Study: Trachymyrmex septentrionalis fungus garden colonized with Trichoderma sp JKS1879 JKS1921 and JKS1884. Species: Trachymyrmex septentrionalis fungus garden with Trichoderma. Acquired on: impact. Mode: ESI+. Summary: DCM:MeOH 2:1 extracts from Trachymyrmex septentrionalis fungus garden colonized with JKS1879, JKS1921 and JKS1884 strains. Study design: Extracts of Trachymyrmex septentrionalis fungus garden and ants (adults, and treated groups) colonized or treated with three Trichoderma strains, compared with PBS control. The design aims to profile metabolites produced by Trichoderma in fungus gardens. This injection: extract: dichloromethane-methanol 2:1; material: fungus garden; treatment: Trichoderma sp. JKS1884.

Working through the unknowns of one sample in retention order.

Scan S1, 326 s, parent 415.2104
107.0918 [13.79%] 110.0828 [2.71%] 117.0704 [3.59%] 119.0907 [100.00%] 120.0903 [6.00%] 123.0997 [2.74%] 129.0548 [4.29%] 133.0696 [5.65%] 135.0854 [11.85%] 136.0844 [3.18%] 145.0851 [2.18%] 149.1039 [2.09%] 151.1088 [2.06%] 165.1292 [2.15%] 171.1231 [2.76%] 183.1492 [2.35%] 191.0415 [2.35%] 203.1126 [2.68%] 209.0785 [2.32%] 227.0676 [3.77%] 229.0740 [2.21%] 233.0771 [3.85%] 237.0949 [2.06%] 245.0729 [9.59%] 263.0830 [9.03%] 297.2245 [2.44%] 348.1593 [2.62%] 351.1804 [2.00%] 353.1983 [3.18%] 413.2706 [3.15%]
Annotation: Ion C24H31O6+, likely [M+H]+ of C24H30O6; structure open.

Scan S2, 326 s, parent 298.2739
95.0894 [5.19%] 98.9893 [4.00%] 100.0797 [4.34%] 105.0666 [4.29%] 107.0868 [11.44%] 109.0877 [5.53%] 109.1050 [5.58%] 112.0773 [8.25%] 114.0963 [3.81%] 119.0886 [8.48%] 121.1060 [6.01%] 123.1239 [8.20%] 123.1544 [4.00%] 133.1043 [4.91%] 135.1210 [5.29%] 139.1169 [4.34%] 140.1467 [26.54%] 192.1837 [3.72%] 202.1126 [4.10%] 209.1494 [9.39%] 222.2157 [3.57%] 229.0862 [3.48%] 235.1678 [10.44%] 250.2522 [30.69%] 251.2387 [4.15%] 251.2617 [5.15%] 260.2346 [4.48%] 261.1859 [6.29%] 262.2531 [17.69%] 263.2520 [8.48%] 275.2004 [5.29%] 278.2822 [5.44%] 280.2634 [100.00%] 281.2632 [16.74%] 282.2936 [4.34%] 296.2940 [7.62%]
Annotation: Ion C18H36NO2+, likely [M+H]+ of C18H35NO2; structure open. (p = 0.84)

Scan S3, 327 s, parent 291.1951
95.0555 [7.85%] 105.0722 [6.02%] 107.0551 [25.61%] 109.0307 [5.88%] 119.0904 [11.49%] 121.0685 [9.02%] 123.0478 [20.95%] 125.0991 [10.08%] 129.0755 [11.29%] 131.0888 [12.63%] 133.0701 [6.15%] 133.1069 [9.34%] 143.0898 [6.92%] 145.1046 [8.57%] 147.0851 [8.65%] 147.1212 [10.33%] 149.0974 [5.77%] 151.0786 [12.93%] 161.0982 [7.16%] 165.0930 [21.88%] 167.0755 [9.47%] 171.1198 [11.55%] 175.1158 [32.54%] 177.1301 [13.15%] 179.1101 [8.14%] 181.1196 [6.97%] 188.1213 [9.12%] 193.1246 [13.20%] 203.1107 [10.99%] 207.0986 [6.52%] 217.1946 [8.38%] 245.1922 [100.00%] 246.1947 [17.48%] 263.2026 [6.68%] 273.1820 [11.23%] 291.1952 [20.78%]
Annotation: Ion formula C18H27O3+; adduct and structure open. This scan alone may not settle the call. Much of the strong signal is not assigned to this ion.

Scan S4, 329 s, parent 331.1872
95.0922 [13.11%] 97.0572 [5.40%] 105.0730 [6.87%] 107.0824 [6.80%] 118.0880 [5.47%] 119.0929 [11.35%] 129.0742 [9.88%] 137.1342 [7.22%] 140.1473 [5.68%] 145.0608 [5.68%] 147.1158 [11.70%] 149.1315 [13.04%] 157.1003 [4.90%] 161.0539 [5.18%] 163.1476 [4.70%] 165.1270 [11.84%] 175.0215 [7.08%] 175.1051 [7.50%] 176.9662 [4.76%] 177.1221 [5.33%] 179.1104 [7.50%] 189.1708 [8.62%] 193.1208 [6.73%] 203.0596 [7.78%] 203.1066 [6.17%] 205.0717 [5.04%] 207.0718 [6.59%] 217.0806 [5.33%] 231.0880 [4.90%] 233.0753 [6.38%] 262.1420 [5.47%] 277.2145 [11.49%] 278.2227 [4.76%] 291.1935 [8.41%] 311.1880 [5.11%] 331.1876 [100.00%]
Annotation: Ion formula C18H28NaO4+; adduct and structure open. This ion alone may not settle the call.

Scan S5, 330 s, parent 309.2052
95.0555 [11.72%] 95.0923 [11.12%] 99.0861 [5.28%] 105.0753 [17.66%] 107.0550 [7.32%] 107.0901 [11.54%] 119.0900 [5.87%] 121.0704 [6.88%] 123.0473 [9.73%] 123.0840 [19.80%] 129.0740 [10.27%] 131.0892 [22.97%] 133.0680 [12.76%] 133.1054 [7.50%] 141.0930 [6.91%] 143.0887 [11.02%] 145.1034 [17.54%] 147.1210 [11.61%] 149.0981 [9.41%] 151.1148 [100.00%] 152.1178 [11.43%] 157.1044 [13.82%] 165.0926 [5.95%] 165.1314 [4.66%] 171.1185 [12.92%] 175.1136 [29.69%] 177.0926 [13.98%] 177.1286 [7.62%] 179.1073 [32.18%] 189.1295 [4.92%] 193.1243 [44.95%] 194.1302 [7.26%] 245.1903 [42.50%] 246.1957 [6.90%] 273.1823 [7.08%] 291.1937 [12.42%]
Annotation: Best ion formula, uncertain: C18H29O4+. This scan alone may not settle the call. Much of the strong signal is not assigned to this ion.

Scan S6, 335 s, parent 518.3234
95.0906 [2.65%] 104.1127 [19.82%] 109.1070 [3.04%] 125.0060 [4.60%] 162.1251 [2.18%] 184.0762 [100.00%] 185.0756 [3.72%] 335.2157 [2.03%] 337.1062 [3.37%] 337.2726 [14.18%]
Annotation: Tentatively the lipid LPC 18:3 (C26H48NO7P, [M+H]+). This scan alone may not settle the call. (p = 0.64)

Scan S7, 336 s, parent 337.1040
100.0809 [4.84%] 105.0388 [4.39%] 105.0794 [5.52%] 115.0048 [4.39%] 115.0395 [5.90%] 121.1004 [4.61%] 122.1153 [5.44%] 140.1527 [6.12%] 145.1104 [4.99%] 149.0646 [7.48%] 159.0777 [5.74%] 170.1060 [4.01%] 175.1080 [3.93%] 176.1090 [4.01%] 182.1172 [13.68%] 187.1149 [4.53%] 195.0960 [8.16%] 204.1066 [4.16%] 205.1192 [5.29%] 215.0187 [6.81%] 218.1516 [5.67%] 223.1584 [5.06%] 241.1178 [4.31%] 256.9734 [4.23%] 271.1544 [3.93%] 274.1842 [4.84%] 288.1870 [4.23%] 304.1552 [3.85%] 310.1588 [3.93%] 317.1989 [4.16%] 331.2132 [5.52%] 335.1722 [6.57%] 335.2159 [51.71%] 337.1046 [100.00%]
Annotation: Best ion formula, uncertain: C18H18NaO5+. This ion alone may not settle the call.

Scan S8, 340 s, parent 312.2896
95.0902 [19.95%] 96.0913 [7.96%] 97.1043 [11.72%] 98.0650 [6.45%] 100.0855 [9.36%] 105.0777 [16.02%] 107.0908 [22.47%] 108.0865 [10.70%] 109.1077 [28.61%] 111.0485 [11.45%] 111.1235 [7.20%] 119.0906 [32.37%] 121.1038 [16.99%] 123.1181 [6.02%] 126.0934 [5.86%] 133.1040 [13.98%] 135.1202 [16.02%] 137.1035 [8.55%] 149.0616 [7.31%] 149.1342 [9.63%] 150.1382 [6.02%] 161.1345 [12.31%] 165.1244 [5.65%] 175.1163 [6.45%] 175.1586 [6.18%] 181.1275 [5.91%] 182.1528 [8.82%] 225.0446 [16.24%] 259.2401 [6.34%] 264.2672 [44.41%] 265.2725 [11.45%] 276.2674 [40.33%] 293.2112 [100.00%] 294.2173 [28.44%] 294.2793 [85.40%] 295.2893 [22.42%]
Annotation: Ion formula C19H38NO2+; adduct and structure open. Much of the strong signal is not assigned to this ion.

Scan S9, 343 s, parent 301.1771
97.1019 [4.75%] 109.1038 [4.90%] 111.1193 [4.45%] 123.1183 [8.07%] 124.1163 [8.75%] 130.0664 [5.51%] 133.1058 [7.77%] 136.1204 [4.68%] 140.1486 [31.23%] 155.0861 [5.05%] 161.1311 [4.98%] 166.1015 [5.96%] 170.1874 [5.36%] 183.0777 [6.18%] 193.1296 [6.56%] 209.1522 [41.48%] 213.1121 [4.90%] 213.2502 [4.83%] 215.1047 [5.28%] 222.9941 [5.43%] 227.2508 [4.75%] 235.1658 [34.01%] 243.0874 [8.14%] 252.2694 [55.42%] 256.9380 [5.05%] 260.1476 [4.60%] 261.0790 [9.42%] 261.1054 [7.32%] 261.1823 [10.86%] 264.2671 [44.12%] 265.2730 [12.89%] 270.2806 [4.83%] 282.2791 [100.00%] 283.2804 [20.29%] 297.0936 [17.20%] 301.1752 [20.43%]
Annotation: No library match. No formula scored well. Fragments with one fitting formula: 123.1183 C9H15+.

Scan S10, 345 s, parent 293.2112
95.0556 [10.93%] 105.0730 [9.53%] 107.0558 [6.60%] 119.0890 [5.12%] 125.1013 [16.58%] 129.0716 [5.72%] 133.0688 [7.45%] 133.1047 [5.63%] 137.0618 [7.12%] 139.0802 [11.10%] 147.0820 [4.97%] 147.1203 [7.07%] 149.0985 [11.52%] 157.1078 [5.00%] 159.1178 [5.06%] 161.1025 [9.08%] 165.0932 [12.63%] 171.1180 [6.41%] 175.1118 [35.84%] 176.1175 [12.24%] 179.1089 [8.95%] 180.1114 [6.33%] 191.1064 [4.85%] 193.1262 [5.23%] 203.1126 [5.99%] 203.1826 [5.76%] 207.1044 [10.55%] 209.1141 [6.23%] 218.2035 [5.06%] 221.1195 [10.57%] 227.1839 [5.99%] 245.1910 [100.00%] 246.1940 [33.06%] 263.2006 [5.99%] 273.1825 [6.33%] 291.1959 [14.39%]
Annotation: Best ion formula, uncertain: C18H29O3+. (p = 0.79)

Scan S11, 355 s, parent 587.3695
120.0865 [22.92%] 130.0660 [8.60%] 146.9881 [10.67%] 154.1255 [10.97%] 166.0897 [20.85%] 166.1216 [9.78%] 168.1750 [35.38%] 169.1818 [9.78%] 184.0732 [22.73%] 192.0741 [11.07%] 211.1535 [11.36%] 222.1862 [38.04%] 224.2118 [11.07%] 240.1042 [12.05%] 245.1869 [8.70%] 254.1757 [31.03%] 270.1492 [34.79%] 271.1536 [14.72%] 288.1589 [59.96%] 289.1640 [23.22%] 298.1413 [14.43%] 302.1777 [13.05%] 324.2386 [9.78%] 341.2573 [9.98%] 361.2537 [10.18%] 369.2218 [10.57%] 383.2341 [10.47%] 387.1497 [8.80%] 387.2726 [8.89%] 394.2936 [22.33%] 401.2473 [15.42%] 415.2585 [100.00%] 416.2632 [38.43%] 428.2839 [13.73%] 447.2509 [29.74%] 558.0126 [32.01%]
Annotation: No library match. No formula scored well. Fragments with one fitting formula: 168.1750 C11H22N+, 130.0660 C9H8N+.

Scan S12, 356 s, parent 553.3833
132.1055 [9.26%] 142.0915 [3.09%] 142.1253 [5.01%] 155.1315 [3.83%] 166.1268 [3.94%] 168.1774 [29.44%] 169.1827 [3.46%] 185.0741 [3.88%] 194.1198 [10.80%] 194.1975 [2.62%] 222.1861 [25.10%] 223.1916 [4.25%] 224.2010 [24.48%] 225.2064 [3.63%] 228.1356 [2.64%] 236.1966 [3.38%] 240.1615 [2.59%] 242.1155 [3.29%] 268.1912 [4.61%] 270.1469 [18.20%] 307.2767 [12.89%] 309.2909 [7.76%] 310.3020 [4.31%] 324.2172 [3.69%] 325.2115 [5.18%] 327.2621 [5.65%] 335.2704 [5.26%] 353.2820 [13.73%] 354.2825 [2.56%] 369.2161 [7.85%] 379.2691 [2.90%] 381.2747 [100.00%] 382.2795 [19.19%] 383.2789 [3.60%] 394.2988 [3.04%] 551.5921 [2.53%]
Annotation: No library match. Ranked ion formulas (unconfirmed): C30H53N2O7+, score 0.17.

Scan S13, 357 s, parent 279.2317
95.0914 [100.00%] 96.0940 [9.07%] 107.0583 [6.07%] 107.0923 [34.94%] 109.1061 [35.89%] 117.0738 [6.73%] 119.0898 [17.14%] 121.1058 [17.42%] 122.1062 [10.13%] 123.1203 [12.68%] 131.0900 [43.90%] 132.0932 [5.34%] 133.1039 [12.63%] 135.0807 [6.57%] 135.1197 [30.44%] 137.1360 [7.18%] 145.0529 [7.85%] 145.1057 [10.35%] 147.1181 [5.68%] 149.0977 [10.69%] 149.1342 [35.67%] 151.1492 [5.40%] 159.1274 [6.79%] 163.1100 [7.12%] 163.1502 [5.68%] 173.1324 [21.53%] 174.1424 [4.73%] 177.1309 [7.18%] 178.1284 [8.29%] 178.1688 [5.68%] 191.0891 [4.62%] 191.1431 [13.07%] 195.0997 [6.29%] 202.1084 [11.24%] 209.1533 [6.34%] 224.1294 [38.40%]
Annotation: Best ion formula, uncertain: C18H31O2+. This scan alone may not settle the call. Much of the strong signal is not assigned to this ion.

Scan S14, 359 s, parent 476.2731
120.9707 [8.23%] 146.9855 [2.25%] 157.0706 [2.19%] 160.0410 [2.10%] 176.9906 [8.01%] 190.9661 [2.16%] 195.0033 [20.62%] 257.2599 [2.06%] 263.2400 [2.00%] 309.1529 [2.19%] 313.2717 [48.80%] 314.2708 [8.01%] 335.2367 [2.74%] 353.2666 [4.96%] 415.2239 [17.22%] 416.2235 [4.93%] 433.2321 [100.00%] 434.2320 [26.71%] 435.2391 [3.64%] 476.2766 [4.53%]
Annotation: Tentatively the lipid LPE 16:0 (C21H44NO7P, [M+Na]+). (p = 0.59)

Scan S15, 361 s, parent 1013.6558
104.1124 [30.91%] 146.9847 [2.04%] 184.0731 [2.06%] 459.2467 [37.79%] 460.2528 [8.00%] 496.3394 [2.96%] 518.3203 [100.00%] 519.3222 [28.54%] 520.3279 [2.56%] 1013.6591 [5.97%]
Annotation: Ion formula C48H100N2NaO14P2+; adduct and structure open.

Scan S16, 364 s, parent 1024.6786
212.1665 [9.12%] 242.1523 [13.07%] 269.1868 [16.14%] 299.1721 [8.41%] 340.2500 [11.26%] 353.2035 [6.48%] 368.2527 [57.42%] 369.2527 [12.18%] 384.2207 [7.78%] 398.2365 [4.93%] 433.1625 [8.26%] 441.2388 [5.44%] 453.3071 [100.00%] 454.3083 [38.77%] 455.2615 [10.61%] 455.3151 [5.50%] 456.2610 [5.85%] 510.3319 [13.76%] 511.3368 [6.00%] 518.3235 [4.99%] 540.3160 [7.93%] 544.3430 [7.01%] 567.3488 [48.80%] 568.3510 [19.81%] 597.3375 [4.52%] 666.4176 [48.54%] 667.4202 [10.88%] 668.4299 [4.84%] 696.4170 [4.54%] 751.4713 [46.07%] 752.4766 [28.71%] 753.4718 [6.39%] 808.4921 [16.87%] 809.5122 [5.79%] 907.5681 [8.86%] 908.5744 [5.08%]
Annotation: [M+H]+ of C49H89N11O12; probably Hypocrin NPDG D, CCCCCCCC(=O)NC(C)(C)C(=O)NCC(=O)NC(C(=O)NC(C)(C)C(=O)NCC(=O)NCC(=O)NC(C(=O)NC(C)(C)C(=O)NCC(=O)NC(C(=O)NC(CO)CC(C)C)C(C)C)C(C)C)C(C)C or a near isomer. (p = 0.74).
Chance of each structure for C49H89N11O12 [M+H]+: Hypocrin NPDG D, CCCCCCCC(=O)NC(C)(C)C(=O)NCC(=O)NC(C(=O)NC(C)(C)C(=O)NCC(=O)NCC(=O)NC(C(=O)NC(C)(C)C(=O)NCC(=O)NC(C(=O)NC(CO)CC(C)C)C(C)C)C(C)C)C(C)C 74%; other 26%
